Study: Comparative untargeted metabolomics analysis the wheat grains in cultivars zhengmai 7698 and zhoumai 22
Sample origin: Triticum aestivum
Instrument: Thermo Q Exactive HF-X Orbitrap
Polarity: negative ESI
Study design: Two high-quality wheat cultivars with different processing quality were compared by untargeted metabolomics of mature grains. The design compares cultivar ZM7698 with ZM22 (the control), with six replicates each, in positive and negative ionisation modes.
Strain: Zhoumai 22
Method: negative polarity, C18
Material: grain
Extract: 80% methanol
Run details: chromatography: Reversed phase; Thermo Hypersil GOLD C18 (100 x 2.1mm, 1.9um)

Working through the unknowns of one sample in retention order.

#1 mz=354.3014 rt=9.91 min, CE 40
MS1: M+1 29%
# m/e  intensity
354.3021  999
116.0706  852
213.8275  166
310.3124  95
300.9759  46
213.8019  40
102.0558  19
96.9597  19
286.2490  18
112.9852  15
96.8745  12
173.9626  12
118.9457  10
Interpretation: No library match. Candidate ion formulas, none certain: C21H40NO3- (41% of fragment height). Top candidate: [M-H]- of C21H41NO3.

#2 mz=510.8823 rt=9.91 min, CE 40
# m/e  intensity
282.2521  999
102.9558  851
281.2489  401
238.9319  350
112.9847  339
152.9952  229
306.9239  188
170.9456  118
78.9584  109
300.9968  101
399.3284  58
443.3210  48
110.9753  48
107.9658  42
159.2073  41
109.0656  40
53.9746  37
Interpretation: Reads as inorganic or metal-containing ion. (p = 0.80) The spectrum may be mixed.

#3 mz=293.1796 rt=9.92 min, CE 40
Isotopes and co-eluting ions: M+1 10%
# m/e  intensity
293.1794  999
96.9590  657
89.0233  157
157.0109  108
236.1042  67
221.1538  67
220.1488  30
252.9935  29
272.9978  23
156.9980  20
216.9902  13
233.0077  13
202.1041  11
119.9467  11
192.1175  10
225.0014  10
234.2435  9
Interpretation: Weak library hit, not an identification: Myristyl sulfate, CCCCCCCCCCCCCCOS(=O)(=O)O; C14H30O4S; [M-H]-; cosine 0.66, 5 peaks. Candidate ion formulas, none certain: C14H29O4S- (60% of fragment height). Top candidate: [M-H]- of C14H30O4S. Under C14H29O4S-: assigned ions: 221.1538 C14H21O2-, 96.9590 HO4S-, 89.0233 C3H5O3-.

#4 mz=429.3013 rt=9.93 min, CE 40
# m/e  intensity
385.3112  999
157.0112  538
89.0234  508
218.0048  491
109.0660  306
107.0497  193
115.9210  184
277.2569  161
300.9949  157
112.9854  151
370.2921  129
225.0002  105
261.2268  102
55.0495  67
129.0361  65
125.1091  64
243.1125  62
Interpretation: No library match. No formula scored well. The spectrum may be mixed.

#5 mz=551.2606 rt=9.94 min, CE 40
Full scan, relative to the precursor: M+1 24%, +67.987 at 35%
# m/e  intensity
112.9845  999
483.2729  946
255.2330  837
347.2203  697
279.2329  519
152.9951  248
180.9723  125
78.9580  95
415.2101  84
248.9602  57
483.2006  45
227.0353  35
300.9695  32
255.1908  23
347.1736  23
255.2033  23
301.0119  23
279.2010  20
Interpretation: Composition C23H45NaO11P-; not identified further. This ion alone may not settle the call.

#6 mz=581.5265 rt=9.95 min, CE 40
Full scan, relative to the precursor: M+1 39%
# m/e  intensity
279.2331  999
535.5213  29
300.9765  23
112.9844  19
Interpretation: Best ion formula, uncertain: C35H69N2O4-. This ion alone may not settle the call.

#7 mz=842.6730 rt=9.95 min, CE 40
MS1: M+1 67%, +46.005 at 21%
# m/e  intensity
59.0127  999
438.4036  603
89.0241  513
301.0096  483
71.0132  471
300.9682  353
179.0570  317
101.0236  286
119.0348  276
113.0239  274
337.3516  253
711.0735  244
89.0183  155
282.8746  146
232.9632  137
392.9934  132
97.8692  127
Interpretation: Best ion formula, uncertain: C48H92NO10-. A better scan would help confirm this. (p = 0.72).
Peaks: m/z 59.0127 C2H3O2-; m/z 71.0132 C3H3O2-; m/z 89.0241 C3H5O3-; m/z 101.0236 C4H5O3-; m/z 113.0239 C5H5O3-; m/z 119.0348 C4H7O4-; m/z 179.0570 C9H9NO3-•

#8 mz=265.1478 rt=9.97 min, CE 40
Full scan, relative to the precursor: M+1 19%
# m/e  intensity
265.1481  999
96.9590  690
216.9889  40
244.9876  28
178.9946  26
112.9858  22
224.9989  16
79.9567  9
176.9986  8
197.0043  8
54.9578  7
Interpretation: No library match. Candidate ion formulas, none certain: C12H25O4S- (46% of fragment height). Top candidate: [M-H]- of C12H26O4S.

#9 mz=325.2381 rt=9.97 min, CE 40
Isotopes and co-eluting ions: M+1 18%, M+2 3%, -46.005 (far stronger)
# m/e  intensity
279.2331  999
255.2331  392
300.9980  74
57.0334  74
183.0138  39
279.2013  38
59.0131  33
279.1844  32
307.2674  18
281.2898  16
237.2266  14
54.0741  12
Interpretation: Best ion formula, uncertain: C19H33O4-.

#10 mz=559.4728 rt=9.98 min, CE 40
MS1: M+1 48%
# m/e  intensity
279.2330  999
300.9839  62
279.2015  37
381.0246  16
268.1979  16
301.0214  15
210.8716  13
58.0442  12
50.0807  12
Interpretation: Best ion formula, uncertain: C36H63O4-.

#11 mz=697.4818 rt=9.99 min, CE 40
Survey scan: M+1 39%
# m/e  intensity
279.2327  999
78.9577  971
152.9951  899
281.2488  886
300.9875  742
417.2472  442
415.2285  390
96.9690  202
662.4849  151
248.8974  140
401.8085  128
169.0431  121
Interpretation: Composition C39H70O8P-; not identified further.

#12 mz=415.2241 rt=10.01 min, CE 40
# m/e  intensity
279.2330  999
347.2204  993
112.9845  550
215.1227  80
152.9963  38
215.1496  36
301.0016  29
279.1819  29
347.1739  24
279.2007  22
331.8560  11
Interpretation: Best ion formula, uncertain: C21H36O6P-. A better scan would help confirm this. The spectrum may be mixed.

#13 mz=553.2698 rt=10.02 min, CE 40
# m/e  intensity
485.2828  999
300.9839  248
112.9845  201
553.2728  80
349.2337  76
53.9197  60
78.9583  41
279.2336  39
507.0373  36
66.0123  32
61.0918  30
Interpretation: Best ion formula, uncertain: C30H43NaO6P-. This ion alone may not settle the call.

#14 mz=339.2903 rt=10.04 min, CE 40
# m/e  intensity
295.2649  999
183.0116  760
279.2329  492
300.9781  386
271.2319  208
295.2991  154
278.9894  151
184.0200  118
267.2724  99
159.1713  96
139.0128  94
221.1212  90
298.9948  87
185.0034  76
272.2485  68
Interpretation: Best ion formula, uncertain: C21H39O3-. The spectrum may be mixed.

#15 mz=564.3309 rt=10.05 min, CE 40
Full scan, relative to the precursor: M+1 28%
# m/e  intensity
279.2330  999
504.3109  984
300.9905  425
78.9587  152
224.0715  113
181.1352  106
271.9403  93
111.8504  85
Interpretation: Best ion formula, uncertain: C27H51NO9P-.

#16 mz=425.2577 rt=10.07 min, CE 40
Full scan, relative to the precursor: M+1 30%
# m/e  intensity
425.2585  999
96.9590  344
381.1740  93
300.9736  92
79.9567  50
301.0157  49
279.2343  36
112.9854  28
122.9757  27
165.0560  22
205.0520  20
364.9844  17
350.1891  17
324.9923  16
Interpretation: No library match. Candidate ion formulas, none certain: C20H41O7S- (38% of fragment height).

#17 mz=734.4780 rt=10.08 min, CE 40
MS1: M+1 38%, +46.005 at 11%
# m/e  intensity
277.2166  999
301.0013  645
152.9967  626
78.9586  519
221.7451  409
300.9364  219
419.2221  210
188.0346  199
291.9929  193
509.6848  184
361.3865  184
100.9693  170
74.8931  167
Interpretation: Best ion formula, uncertain: C41H69NO8P-. A better scan would help confirm this.

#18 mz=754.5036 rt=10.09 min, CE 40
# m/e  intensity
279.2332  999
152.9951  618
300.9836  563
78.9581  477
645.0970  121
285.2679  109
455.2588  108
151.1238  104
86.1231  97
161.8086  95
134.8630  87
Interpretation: Best ion formula, uncertain: C41H73NO9P-. The spectrum may be mixed.

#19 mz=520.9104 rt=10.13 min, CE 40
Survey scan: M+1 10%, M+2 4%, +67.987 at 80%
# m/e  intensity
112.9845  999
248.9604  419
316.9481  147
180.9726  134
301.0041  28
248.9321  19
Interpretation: Reads as inorganic or metal-containing ion. (p = 0.80)

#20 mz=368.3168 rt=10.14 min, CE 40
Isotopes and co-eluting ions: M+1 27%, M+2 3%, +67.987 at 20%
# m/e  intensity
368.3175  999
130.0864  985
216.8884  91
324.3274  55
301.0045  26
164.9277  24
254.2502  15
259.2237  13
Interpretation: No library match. Candidate ion formulas, none certain: C22H42NO3- (48% of fragment height). Top candidate: [M-H]- of C22H43NO3.

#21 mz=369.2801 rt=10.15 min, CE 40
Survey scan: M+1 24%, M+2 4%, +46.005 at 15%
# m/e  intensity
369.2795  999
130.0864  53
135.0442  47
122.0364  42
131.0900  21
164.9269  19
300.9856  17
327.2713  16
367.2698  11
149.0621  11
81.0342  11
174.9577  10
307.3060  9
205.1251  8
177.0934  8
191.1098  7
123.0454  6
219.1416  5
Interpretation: Likely formula C25H38O2 ([M-H]-, ion C25H37O2-).

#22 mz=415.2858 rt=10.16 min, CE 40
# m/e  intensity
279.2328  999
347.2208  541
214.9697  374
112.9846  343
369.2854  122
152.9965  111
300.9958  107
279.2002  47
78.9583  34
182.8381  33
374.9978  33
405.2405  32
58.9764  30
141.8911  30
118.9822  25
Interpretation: Composition C26H39O4-; not identified further. This ion alone may not settle the call. The spectrum may be mixed.

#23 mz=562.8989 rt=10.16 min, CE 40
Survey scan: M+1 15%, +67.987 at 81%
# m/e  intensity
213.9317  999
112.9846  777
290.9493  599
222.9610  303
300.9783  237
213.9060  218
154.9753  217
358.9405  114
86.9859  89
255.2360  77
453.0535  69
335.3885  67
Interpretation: Reads as inorganic or metal-containing ion. (p = 0.80)

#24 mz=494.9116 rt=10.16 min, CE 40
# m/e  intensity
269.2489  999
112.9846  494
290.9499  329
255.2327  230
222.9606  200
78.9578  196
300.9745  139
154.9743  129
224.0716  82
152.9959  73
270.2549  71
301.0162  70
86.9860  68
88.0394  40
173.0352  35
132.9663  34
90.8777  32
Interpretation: Reads as inorganic or metal-containing ion. (p = 0.80) The spectrum may be mixed.

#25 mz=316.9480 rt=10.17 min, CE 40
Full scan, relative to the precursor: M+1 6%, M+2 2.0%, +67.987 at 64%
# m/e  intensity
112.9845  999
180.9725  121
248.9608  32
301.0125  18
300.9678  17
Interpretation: Probably not a sample metabolite as such: salt cluster ion, C5HO6F6Na2-. (p = 0.95)
